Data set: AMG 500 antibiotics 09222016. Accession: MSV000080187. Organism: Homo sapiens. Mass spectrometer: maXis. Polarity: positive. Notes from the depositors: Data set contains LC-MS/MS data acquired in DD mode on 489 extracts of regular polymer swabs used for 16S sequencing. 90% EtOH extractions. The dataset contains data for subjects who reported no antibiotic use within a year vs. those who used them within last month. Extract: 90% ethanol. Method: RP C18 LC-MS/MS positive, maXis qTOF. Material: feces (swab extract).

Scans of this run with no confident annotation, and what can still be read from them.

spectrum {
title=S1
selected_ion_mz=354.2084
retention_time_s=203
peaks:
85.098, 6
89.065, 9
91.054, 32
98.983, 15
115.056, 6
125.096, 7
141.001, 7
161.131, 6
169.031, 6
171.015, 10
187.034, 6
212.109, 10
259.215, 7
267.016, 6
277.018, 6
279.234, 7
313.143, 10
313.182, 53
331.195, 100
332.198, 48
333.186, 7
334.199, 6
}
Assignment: Fragments with one fitting formula: 125.096 C8H13O+, 91.054 C7H7+. Possible markers: 91.054 (benzyl or tropylium).

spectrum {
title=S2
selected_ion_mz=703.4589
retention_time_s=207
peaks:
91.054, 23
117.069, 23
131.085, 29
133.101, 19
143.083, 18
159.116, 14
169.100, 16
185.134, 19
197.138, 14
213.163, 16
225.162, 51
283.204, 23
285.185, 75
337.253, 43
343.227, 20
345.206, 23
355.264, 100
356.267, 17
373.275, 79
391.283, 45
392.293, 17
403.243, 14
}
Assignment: Fragments with one fitting formula: 133.101 C10H13+, 131.085 C10H11+, 117.069 C9H9+, 91.054 C7H7+. Possible markers: 91.054 (benzyl or tropylium).

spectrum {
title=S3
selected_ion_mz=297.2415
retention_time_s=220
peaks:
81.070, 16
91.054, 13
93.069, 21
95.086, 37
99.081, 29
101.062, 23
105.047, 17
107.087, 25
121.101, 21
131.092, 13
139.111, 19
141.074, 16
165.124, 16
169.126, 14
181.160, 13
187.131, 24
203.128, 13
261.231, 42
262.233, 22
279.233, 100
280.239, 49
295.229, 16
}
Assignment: Fragments with one fitting formula: 121.101 C9H13+, 99.081 C6H11O+, 95.086 C7H11+, 93.069 C7H9+, 81.070 C6H9+.

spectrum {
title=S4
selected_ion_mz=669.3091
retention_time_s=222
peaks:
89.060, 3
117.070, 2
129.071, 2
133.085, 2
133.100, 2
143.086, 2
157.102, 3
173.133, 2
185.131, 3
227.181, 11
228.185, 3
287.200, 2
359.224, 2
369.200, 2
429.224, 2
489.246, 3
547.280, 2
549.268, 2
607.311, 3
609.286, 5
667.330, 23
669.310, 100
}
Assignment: Mass differences fit C2H4O2 to 609.286, C6H12O6 to 489.246. Assigned ions: 609.286 C29H46NaO12+, 607.311 C30H48NaO11+, 185.131 C14H17+, 89.060 C4H9O2+. Ion formula probably C31H50NaO14+.

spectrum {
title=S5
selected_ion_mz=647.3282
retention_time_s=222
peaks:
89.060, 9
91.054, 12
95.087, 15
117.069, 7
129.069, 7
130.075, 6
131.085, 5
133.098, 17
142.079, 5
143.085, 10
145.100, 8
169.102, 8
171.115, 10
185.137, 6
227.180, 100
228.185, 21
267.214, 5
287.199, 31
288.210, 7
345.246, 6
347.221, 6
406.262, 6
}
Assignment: Ion formula probably C31H51O14+. This ion alone may not settle the call. Confidence 0.69.

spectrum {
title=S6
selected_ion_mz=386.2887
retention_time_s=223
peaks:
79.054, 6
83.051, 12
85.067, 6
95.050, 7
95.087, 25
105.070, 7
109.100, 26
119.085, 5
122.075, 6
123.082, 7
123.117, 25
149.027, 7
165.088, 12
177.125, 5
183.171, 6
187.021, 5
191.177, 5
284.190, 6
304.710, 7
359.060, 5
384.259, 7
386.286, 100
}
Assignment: Fragments with one fitting formula: 119.085 C9H11+, 105.070 C8H9+, 79.054 C6H7+.

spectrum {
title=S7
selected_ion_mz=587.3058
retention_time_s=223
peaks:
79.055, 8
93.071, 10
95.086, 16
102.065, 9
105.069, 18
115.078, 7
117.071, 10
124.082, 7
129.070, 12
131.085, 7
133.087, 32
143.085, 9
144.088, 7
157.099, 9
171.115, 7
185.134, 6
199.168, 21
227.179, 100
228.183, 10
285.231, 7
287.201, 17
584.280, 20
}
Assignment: Peaks explained: 227.179 C17H23+, 133.087 C6H13O3+, 105.069 C8H9+. Ion formula probably C29H47O12+. Confidence 0.80.

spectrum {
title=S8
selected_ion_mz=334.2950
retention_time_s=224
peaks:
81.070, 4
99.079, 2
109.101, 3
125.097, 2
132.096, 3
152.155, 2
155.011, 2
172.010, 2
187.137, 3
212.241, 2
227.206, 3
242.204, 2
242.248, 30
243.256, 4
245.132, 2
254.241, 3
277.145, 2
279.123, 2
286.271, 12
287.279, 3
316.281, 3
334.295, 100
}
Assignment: Peaks explained: 242.248 C15H32NO+, 109.101 C8H13+, 81.070 C6H9+. Ion formula probably C18H40NO4+. Confidence 0.80.

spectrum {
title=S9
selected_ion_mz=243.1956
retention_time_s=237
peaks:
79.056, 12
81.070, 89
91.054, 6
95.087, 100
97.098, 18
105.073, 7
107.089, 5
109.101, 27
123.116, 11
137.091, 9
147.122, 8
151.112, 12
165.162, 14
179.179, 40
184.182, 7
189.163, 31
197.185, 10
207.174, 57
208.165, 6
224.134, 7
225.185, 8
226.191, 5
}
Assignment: Mass differences fit 2 H2O to 207.174, CH2O2 + H2O to 179.179. Fragments with one fitting formula: 123.116 C9H15+, 109.101 C8H13+, 81.070 C6H9+.

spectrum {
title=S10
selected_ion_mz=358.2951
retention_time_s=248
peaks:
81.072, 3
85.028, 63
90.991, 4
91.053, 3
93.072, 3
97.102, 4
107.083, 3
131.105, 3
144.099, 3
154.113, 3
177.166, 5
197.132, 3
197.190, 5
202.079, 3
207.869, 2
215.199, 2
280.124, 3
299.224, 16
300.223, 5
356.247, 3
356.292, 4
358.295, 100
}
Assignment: Peaks explained: 197.190 C13H25O+, 97.102 C7H13+, 85.028 C4H5O2+. Ion formula probably C20H40NO4+. Confidence 0.89.

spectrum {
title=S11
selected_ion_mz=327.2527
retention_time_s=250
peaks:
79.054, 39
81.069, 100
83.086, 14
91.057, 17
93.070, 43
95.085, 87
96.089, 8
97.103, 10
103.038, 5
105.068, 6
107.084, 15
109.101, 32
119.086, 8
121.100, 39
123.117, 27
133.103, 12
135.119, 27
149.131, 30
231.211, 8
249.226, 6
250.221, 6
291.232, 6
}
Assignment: C19H35O4+; most likely C19H34O4 as [M+H]+. No structure assigned. Class: Fatty Acyls. Confidence 0.81.
Structure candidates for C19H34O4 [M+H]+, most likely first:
- Avocadyne Acetate, C#CCCCCCCCCCCCC(O)CC(O)COC(C)=O (0.30)
- 1,2-dihydroxyheptadec-16-yn-4-yl acetate, C#CCCCCCCCCCCCC(CC(O)CO)OC(C)=O (0.05)
- something else (0.65)

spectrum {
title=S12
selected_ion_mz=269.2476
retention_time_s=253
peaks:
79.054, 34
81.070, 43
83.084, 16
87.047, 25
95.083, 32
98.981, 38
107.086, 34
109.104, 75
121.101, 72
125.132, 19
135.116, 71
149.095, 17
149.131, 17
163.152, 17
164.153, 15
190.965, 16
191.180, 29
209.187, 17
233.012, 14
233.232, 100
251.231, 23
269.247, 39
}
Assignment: Ion formula C17H33O2+; adduct and structure open. A better scan would help confirm this.

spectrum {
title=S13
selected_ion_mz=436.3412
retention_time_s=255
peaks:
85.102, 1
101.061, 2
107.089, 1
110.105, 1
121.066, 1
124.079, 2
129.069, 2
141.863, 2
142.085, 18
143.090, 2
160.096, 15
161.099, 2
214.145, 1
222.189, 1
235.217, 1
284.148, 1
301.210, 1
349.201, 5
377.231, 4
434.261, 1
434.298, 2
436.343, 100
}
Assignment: Ion formula probably C26H46NO4+. Confidence 0.85.

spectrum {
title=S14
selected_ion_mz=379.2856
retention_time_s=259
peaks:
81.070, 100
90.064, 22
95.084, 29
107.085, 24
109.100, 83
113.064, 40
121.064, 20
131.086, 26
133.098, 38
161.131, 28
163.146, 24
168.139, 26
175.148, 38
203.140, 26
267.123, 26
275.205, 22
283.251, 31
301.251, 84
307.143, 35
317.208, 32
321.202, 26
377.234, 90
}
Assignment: Ion formula probably C23H39O4+. A better scan would help confirm this. Much of the strong signal is not assigned to this ion.

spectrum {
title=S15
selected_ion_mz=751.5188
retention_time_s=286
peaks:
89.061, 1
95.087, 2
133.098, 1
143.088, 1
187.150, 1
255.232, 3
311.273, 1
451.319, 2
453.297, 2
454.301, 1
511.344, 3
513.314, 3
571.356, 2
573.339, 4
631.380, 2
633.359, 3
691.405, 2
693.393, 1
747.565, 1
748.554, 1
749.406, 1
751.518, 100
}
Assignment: Ion formula probably C37H76NaO13+. This ion alone may not settle the call.
